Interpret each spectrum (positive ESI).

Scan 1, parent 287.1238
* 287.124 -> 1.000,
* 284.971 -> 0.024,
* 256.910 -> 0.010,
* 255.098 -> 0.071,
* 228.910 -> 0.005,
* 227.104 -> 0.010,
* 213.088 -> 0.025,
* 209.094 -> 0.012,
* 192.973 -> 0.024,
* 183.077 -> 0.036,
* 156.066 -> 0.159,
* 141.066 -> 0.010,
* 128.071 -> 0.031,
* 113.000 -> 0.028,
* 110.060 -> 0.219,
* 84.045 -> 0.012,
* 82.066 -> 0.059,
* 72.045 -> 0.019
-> Tentative composition C12H19N2O6+. Confidence 0.65. Retention 333 s.
Peak formulas, by exact mass: 72.045 = C3H6NO+; 82.066 = C5H8N+; 84.045 = C4H6NO+; 110.060 = C6H8NO+; 128.071 = C6H10NO2+; 141.066 = C6H9N2O2+; 156.066 = C7H10NO3+; 183.077 = C8H11N2O3+; 213.088 = C9H13N2O4+ (loss of C3H6O2); 227.104 = C10H15N2O4+ (loss of C2H4O2); 255.098 = C11H15N2O5+ (loss of CH4O); 287.124 = precursor

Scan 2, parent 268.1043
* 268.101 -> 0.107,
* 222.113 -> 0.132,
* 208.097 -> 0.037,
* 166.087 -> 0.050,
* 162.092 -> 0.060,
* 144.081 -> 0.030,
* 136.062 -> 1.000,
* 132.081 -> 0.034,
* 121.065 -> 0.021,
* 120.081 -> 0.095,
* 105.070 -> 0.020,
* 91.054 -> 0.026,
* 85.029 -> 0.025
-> Likely Adenosine, Nc1ncnc2c1ncn2C1OC(CO)C(O)C1O (C10H13N5O4, [M+H]+). Class: Purine nucleosides. Confidence 0.80. Retention 281 s.
Structure candidates for C10H13N5O4 [M+H]+, most likely first: Adenosine, Nc1ncnc2c1ncn2C1OC(CO)C(O)C1O 0.80; something else 0.20
Peak formulas, by exact mass: 120.081 = C8H10N+; 136.062 = C5H6N5+ protonated adenine

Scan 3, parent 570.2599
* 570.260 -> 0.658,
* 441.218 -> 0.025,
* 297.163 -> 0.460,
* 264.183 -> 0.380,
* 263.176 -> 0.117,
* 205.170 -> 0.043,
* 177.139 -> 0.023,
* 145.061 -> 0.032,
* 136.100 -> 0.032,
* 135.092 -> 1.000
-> Low-mass fragments fit 135.092 C8H11N2+. Ranked ion formulas (unconfirmed): C33H36N3O6+ 0.34. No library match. Retention 478 s.

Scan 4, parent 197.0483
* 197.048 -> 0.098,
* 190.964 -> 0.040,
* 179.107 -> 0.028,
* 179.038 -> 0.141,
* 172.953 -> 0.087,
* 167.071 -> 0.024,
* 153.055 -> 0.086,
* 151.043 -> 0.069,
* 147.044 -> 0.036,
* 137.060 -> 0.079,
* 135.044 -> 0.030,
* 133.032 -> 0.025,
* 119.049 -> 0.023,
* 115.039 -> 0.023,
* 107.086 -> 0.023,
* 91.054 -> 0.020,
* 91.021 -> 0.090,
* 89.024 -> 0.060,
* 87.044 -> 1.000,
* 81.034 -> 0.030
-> Tentative composition C6H13O5S+. Confidence 0.63. Retention 269 s.
Peak formulas, by exact mass: 87.044 = C4H7O2+; 89.024 = C3H5O3+; 91.021 = C3H7OS+; 151.043 = C5H11O3S+ (loss of CH2O2); 179.038 = C6H11O4S+ (loss of H2O); 197.048 = precursor

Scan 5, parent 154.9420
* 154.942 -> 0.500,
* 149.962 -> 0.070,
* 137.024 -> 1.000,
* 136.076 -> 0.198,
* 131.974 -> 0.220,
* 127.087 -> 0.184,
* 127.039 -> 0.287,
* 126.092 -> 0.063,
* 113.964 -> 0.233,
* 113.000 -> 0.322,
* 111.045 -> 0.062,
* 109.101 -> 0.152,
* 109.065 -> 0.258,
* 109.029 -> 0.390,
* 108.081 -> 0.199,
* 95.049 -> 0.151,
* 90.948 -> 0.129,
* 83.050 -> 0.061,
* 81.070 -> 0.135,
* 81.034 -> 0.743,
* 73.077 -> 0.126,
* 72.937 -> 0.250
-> No formula scored well. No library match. Retention 320 s.

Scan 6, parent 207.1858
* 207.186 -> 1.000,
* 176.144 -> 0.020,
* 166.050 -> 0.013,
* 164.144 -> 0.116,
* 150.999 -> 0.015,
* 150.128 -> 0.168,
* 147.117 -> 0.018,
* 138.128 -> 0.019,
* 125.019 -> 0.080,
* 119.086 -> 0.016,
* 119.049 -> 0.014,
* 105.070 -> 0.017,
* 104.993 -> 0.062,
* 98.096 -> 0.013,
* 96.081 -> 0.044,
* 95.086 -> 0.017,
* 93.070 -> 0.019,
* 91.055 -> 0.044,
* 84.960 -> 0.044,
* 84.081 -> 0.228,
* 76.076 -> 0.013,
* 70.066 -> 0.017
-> Ion C13H23N2+, likely [M+H]+ of C13H22N2; structure open. Confidence 0.79. Retention 385 s.
Peak formulas, by exact mass: 70.066 = C4H8N+; 84.081 = C5H10N+; 91.055 = C7H7+; 93.070 = C7H9+; 95.086 = C7H11+; 96.081 = C6H10N+; 98.096 = C6H12N+; 105.070 = C8H9+; 119.086 = C9H11+ (loss of C4H12N2); 138.128 = C9H16N+ (loss of C4H7N); 147.117 = C11H15+ (loss of C2H8N2); 150.128 = C10H16N+ (loss of C3H7N); 164.144 = C11H18N+ (loss of C2H5N); 176.144 = C12H18N+ (loss of CH5N); 207.186 = precursor

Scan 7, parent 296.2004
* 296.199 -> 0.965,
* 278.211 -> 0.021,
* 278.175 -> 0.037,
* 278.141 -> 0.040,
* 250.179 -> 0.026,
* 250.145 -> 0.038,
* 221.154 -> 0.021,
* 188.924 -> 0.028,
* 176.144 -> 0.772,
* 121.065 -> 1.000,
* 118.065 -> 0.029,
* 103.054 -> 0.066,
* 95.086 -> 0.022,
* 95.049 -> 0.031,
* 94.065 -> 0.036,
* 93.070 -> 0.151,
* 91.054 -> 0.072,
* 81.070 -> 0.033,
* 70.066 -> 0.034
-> Ranked ion formulas (unconfirmed): C20H26NO+ 0.61. Top candidate: [M+H]+ of C20H25NO. Assuming C20H26NO+: assigned ions: 176.144 C12H18N+, 121.065 C8H9O+, 103.054 C8H7+, 93.070 C7H9+, 91.054 C7H7+. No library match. Retention 526 s.

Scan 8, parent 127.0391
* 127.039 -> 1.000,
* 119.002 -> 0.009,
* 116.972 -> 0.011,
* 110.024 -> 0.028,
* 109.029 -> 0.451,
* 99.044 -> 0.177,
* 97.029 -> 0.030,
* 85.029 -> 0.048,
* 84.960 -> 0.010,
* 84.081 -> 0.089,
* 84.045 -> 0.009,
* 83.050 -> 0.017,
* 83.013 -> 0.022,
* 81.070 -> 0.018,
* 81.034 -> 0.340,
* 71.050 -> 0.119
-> Mass differences fit H2O to 109.029, CO to 99.044, C2H2O to 85.029, CH2O2 to 81.034. Low-mass fragments fit 109.029 C6H5O2+, 99.044 C5H7O2+, 97.029 C5H5O2+, 85.029 C4H5O2+, 81.034 C5H5O+, 71.050 C4H7O+. No formula scored well. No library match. Retention 163 s.

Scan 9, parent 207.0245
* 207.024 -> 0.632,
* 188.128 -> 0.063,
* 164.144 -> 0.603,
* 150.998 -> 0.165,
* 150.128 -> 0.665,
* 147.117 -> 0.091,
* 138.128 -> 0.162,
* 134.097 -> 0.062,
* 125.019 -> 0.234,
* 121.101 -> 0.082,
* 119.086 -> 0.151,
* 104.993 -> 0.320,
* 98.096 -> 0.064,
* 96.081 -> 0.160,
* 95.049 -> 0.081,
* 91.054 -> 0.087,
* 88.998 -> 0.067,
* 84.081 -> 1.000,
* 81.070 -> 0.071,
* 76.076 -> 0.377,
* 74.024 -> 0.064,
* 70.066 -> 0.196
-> Low-mass fragments fit 91.054 C7H7+, 74.024 C2H4NO2+. No formula scored well. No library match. Retention 386 s.

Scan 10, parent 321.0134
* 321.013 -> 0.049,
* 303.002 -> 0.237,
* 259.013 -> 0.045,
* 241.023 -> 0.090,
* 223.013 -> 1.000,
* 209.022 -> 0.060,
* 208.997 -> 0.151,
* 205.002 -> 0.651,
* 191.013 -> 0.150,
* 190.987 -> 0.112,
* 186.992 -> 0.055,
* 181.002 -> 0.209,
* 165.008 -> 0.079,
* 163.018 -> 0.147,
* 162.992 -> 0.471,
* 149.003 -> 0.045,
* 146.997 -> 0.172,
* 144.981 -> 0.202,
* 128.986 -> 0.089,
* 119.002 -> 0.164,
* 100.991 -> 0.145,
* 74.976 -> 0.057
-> Probably not a sample metabolite as such: calcium adduct ion, CaC9H13O10+. Confidence 0.59. Retention 160 s.

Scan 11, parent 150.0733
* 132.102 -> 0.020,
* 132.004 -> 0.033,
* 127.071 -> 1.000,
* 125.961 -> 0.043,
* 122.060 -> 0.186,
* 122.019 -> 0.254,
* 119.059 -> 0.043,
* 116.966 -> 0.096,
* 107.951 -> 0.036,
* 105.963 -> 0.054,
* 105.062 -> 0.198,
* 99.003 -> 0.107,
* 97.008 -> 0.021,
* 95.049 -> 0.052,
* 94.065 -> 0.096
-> No formula scored well. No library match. Retention 430 s.

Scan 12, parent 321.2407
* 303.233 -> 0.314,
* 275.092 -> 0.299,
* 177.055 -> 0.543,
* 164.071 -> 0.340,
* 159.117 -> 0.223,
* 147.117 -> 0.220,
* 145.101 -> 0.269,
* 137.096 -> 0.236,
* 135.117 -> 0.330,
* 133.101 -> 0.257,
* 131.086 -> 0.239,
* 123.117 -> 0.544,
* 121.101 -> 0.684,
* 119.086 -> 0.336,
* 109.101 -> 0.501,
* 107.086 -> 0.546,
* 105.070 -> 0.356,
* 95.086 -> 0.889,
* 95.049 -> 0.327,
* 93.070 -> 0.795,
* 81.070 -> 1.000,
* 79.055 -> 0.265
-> Low-mass fragments fit 145.101 C11H13+, 137.096 C9H13O+, 135.117 C10H15+, 133.101 C10H13+, 131.086 C10H11+, 123.117 C9H15+, 121.101 C9H13+, 119.086 C9H11+, 109.101 C8H13+, 107.086 C8H11+, 105.070 C8H9+, 95.086 C7H11+, 95.049 C6H7O+, 93.070 C7H9+, 81.070 C6H9+, 79.055 C6H7+. No formula scored well. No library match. Retention 518 s.

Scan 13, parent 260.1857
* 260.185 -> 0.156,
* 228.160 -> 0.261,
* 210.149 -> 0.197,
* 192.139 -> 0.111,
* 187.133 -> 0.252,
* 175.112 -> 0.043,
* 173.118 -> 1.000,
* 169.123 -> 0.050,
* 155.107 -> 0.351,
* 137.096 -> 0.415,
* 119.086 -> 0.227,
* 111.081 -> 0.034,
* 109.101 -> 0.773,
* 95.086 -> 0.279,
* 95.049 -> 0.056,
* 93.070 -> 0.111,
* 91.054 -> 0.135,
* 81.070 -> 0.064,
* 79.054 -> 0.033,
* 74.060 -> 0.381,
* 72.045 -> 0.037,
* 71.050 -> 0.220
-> Tentative composition C13H26NO4+. Confidence 0.87. Retention 487 s.
Peak formulas, by exact mass: 71.050 = C4H7O+; 74.060 = C3H8NO+; 81.070 = C6H9+; 91.054 = C7H7+; 93.070 = C7H9+; 95.049 = C6H7O+; 95.086 = C7H11+; 109.101 = C8H13+; 119.086 = C9H11+; 137.096 = C9H13O+; 155.107 = C9H15O2+; 169.123 = C10H17O2+ (loss of C3H9NO2); 173.118 = C9H17O3+ (loss of C4H9NO); 175.112 = C12H15O+ (loss of CH11NO3); 187.133 = C10H19O3+ (loss of C3H7NO); 192.139 = C12H18NO+ (loss of CH8O3); 210.149 = C12H20NO2+ (loss of CH6O2); 228.160 = C12H22NO3+ (loss of CH4O); 260.185 = precursor

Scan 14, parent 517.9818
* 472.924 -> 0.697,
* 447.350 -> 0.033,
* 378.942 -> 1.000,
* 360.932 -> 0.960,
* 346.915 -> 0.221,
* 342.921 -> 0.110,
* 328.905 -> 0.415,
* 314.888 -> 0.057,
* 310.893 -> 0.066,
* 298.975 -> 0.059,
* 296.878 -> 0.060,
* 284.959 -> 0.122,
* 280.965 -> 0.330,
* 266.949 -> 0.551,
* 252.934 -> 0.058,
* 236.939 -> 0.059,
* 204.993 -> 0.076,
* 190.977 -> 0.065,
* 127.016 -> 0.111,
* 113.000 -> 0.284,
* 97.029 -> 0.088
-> Reads as inorganic or metal-containing ion. Confidence 0.65. Retention 328 s.

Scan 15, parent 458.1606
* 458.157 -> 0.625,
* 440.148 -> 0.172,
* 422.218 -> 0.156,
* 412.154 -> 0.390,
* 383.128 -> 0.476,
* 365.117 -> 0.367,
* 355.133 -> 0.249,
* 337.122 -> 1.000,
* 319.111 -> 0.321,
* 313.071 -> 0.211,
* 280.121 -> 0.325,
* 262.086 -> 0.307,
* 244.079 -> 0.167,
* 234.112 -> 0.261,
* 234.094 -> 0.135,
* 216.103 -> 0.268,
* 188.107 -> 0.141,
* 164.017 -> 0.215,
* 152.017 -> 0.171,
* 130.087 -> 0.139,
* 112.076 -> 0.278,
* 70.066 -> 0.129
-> Mass differences fit CH2O2 to 412.154, C2H5NO2 to 383.128. Ranked ion formulas (unconfirmed): C19H28N3O8S+ 0.73. Top candidate: [M+H]+ of C19H27N3O8S. Assuming C19H28N3O8S+: assigned ions: 440.148 C19H26N3O7S+, 412.154 C18H26N3O6S+, 383.128 C17H23N2O6S+, 365.117 C17H21N2O5S+, 355.133 C16H23N2O5S+, 337.122 C16H21N2O4S+, 319.111 C16H19N2O3S+, 280.121 C11H22NO5S+, 234.112 C13H16NO3+, 216.103 C13H14NO2+, 188.107 C12H14NO+, 164.017 C8H6NOS+, 152.017 C7H6NOS+, 130.087 C6H12NO2+, 112.076 C6H10NO+, 70.066 C4H8N+. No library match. Retention 486 s.

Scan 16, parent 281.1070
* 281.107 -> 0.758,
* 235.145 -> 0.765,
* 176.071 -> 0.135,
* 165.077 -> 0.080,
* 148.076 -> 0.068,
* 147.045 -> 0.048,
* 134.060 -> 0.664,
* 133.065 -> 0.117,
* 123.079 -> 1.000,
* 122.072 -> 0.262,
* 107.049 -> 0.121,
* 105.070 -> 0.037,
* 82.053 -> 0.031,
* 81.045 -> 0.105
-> Tentatively Cc1ncc(Cn2c(C)c(CCO)sc2=O)c(N)n1 (C12H16N4O2S, [M+H]+). This scan alone may not settle the call. Confidence 0.60. Retention 316 s.
Structure candidates for C12H16N4O2S [M+H]+, most likely first: Cc1ncc(Cn2c(C)c(CCO)sc2=O)c(N)n1 0.60; something else 0.40
Peak formulas, by exact mass: 81.045 = C4H5N2+; 107.049 = C7H7O+; 122.072 = C6H8N3+; 123.079 = C6H9N3+•; 133.065 = C9H9O+; 134.060 = C8H8NO+; 147.045 = C9H7O2+; 148.076 = C9H10NO+; 165.077 = C7H9N4O+; 176.071 = C10H10NO2+; 281.107 = precursor

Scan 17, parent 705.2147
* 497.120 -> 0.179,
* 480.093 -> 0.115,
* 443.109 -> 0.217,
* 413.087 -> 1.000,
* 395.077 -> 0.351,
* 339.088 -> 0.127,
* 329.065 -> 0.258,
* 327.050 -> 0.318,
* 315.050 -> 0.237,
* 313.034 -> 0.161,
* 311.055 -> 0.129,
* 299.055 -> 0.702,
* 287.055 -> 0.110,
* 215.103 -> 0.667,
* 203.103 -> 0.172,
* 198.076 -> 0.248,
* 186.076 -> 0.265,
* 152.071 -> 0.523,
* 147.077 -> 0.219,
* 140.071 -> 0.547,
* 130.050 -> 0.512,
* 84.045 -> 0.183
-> Low-mass fragments fit 152.071 C8H10NO2+, 147.077 C5H11N2O3+, 140.071 C7H10NO2+, 130.050 C5H8NO3+, 84.045 C4H6NO+. Ranked ion formulas (unconfirmed): C32H37N2O16+ 0.08. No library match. Retention 509 s.

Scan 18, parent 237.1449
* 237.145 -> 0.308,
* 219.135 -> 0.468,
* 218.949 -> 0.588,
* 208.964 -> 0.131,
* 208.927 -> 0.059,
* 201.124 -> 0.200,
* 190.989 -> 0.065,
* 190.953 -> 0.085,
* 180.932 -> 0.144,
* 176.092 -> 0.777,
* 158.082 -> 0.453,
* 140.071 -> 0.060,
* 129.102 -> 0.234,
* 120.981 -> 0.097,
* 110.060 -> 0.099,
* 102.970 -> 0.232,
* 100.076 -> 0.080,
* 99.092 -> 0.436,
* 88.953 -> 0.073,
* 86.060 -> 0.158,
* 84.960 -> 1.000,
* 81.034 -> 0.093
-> Ion C9H21N2O5+, likely [M+H]+ of C9H20N2O5; structure open. This scan alone may not settle the call. Confidence 0.92. Retention 52 s.
Peak formulas, by exact mass: 81.034 = C5H5O+; 86.060 = C4H8NO+; 99.092 = C5H11N2+; 100.076 = C5H10NO+; 110.060 = C6H8NO+; 129.102 = C6H13N2O+; 140.071 = C7H10NO2+ (loss of C2H11NO3); 158.082 = C7H12NO3+ (loss of C2H9NO2); 176.092 = C7H14NO4+ (loss of C2H7NO); 201.124 = C9H17N2O3+ (loss of 2 H2O); 219.135 = C9H19N2O4+ (loss of H2O); 237.145 = precursor

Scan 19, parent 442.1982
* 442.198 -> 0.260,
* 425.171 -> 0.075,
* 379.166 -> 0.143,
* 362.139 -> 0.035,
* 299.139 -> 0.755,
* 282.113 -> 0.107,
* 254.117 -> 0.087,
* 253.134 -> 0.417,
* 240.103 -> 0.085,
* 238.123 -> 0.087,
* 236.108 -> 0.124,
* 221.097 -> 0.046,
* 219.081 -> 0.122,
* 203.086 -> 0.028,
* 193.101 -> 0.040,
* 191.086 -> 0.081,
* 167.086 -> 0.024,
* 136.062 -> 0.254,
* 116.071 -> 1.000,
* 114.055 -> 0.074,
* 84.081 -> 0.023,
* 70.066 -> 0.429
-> Tentatively Tyr-Tyr-Pro, NC(Cc1ccc(O)cc1)C(=O)NC(Cc1ccc(O)cc1)C(=O)N1CCCC1C(=O)O or a related isomer (C23H27N3O6, [M+H]+). Class: Carboxylic acids and derivatives. Confidence 0.51. Retention 448 s.
Peak formulas, by exact mass: 70.066 = C4H8N+; 114.055 = C5H8NO2+; 116.071 = C5H10NO2+; 191.086 = C15H11+; 193.101 = C15H13+; 219.081 = C16H11O+; 221.097 = C16H13O+; 236.108 = C16H14NO+; 238.123 = C16H16NO+; 240.103 = C15H14NO2+; 253.134 = C16H17N2O+; 254.117 = C16H16NO2+; 282.113 = C17H16NO3+; 299.139 = C17H19N2O3+; 379.166 = C22H23N2O4+ (loss of CH5NO2); 425.171 = C23H25N2O6+ (loss of NH3); 442.198 = precursor

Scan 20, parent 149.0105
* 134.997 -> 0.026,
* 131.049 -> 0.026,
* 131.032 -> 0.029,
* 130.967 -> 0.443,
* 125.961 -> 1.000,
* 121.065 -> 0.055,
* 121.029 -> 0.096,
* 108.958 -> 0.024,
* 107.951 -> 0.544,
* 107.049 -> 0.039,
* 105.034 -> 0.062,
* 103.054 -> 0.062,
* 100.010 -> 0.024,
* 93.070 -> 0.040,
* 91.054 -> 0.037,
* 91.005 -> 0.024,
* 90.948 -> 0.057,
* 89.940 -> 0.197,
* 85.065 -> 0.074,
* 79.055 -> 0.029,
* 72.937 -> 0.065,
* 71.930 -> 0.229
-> No formula scored well. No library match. Retention 238 s.

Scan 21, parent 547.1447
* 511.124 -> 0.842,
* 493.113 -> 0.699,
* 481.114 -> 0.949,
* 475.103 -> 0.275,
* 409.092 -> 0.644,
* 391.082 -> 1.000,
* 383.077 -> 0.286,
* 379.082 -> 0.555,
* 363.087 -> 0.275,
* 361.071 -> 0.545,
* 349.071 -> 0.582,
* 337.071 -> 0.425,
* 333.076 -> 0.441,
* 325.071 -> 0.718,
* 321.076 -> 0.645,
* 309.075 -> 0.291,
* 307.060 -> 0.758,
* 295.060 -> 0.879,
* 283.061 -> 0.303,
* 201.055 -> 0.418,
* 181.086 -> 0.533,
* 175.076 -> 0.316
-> The ion is C26H27O13+. Class: Flavonoids. Confidence 1.00. Retention 541 s.
Structure candidates for C26H28O14 [M+H-H2O]+, most likely first: Schaftoside, O=c1cc(-c2ccc(O)cc2)oc2c(C3OCC(O)C(O)C3O)c(O)c(C3OC(CO)C(O)C(O)C3O)c(O)c12 0.15; Isoschaftoside, O=c1cc(-c2ccc(O)cc2)oc2c(C3OC(CO)C(O)C(O)C3O)c(O)c(C3OCC(O)C(O)C3O)c(O)c12 0.06; Apigenin 6-C-glucoside 8-C-arabinoside, O=c1cc(-c2ccc(O)cc2)oc2c(C3OC(CO)C(O)C3O)c(O)c(C3OC(CO)C(O)C(O)C3O)c(O)c12 0.04; something else 0.75
Peak formulas, by exact mass: 175.076 = C11H11O2+; 181.086 = C10H13O3+; 201.055 = C12H9O3+; 283.061 = C16H11O5+; 295.060 = C17H11O5+; 307.060 = C18H11O5+; 309.075 = C18H13O5+; 321.076 = C19H13O5+; 325.071 = C18H13O6+; 333.076 = C20H13O5+; 337.071 = C19H13O6+; 349.071 = C20H13O6+; 363.087 = C21H15O6+; 379.082 = C21H15O7+; 383.077 = C20H15O8+; 409.092 = C22H17O8+; 475.103 = C26H19O9+ (loss of H8O4); 481.114 = C25H21O10+ (loss of CH6O3); 493.113 = C26H21O10+ (loss of 3 H2O); 511.124 = C26H23O11+ (loss of 2 H2O)

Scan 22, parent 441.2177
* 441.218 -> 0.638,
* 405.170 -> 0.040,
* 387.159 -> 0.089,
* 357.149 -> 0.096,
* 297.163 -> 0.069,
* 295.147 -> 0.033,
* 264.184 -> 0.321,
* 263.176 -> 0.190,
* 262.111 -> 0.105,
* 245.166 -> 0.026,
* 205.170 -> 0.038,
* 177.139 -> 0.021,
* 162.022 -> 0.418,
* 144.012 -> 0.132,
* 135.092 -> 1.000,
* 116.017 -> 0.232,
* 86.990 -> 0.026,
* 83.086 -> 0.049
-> Low-mass fragments fit 135.092 C8H11N2+. Ranked ion formulas (unconfirmed): C20H33N4O5S+ 0.11. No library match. Retention 464 s.

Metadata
Source given for the study: Solanum lycopersicum
Acquired on: Q Exactive
Material: soil
Extract: methanol-water (1:1)
Method: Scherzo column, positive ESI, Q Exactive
Project: Tomato Endophyte Positive Mode
